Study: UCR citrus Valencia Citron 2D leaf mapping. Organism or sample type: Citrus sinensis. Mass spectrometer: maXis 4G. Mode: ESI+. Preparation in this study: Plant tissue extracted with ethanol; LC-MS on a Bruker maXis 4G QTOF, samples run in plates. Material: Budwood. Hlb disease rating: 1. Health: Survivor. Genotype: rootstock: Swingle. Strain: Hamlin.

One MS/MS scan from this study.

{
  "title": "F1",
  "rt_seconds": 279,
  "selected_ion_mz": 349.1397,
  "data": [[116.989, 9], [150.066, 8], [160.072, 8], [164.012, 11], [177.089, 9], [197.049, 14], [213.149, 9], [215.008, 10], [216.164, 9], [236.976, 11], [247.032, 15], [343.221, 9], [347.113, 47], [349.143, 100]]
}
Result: Ion formula probably C20H22NaO4+. Another ion of the same compound would help confirm this.
